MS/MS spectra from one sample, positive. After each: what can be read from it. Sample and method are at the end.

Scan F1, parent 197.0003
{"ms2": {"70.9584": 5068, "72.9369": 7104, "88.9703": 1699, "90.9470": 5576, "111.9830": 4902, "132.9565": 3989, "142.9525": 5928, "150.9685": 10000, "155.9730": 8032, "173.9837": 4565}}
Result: Likely inorganic or metal-containing ion. RT 99 s.

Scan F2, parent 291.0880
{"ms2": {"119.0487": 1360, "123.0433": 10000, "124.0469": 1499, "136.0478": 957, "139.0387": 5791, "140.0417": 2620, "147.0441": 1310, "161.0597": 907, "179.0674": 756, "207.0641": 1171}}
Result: No confident match or formula. RT 145 s.

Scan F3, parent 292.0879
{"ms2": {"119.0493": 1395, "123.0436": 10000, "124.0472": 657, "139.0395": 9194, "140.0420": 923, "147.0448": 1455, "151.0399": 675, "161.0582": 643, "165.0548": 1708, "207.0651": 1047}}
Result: Tentatively epicatechin, Oc1cc(O)c2c(c1)OC(c1ccc(O)c(O)c1)C(O)C2 or a related isomer (C15H14O6, [M+H]+). The selected precursor is its M+1 isotope peak. RT 154 s.

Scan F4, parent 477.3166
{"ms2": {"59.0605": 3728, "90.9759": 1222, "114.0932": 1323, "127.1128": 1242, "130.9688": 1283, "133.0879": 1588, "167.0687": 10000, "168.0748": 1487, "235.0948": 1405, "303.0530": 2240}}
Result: Fragments with one fitting formula: 59.0605 C2H7N2+. RT 272 s.

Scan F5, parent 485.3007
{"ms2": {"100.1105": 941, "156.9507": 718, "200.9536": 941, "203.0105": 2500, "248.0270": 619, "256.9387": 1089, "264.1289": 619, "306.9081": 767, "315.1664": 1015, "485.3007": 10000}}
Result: Best ion formula, uncertain: C28H46KO4+. Another ion of the same compound would help confirm this. RT 683 s.

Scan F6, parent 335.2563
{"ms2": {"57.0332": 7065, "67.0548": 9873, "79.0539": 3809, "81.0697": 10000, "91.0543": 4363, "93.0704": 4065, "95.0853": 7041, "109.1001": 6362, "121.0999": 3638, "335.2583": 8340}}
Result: A weak lead: MG 18:3, C21H36O4, [M+H-H2O]+. RT 916 s.

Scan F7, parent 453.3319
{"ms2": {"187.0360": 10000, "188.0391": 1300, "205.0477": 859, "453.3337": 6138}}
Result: Best ion formula, uncertain: C28H46NaO3+. RT 926 s.
Structure candidates for C28H46O3 [M+Na]+, most likely first: Cc1c(O)cc2c(c1C=O)OC(C)(CCCC(C)CCCC(C)CCCC(C)C)CC2: 11%; Cc1cc(O)c(C=O)c2c1OC(C)(CCCC(C)CCCC(C)CCCC(C)C)CC2: 10%; CC(=O)c1c(O)ccc2c1OC(C)(CCCC(C)CCCC(C)CCCC(C)C)CC2: 6%; CC(=O)c1cc2c(cc1O)OC(C)(CCCC(C)CCCC(C)CCCC(C)C)CC2: 4%; other: 69%

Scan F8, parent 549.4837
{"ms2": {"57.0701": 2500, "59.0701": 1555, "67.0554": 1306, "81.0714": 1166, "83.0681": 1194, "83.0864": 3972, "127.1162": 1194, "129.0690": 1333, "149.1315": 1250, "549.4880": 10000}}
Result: Fragments with one fitting formula: 129.0690 C10H9+, 57.0701 C4H9+. RT 949 s.

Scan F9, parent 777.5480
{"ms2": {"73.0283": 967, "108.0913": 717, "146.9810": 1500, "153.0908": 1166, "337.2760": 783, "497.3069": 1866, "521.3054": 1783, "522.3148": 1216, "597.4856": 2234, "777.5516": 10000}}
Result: Fragments with one fitting formula: 73.0283 C3H5O2+. RT 986 s.

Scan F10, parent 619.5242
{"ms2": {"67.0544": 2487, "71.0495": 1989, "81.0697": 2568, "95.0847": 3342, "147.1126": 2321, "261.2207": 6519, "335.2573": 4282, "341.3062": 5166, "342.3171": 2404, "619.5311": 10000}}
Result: Best ion formula, uncertain: C39H71O5+. RT 1006 s.

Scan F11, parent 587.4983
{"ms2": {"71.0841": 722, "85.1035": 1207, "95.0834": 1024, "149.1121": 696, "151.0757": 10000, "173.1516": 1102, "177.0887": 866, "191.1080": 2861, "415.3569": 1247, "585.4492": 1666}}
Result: Best ion formula, uncertain: C38H67O4+. RT 1036 s.

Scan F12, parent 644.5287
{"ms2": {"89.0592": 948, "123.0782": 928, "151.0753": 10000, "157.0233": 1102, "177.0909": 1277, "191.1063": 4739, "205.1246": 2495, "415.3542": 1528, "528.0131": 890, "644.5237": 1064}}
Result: Fragments with one fitting formula: 89.0592 C4H9O2+. RT 1107 s.

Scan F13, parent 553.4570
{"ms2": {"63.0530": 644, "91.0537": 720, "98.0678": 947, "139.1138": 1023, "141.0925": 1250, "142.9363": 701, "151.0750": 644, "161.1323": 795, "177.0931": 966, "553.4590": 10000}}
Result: The ion is C35H62NaO3+. Another ion of the same compound would help confirm this. RT 1129 s.

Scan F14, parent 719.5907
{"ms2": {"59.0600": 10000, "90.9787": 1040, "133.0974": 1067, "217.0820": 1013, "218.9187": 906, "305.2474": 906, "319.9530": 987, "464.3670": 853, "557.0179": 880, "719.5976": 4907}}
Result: Best ion formula, uncertain: C46H80NaO4+. Another ion of the same compound would help confirm this. Much of the strong signal is not assigned to this ion. RT 1145 s.

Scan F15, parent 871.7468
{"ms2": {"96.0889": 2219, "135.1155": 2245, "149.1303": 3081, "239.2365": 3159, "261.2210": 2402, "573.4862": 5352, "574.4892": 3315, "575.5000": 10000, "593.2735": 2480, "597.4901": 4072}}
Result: Best ion formula, uncertain: C54H99N2O6+. RT 1249 s.

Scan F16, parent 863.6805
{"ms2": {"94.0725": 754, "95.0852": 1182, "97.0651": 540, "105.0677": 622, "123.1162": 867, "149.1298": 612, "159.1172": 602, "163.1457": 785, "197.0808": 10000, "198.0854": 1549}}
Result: Fragments with one fitting formula: 159.1172 C12H15+, 123.1162 C9H15+, 97.0651 C6H9O+, 95.0852 C7H11+. RT 1250 s.

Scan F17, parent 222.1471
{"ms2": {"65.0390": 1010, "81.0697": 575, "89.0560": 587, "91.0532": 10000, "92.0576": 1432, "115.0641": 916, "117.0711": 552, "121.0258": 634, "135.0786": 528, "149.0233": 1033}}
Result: Best ion formula, uncertain: C13H20NO2+. RT 1445 s.

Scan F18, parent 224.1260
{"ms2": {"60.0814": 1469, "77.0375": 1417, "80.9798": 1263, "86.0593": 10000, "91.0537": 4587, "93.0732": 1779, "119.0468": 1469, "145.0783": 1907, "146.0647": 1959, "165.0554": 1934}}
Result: Best ion formula, uncertain: C12H18NO3+. RT 1666 s.

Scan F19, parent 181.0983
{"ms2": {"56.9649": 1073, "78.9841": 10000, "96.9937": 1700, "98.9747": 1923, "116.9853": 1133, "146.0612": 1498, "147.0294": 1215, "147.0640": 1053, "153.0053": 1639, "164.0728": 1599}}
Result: Losses from the precursor: NH3 to 164.0728, H2O + NH3 to 146.0612. RT 1680 s.

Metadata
Organism or sample type: Nepenthes x ventrata
Acquired on: Bruker Daltonics maXis series
Sample: treatment: untreated (no prey); method: diluted 1:10 injection, positive mode; material: leaf blade; extract: non-polar (MTBE); time: 0 h
Data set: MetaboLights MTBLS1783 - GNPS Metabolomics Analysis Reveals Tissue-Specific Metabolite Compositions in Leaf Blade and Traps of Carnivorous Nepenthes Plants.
Tags: GNPS Metabolomics MetaboLights
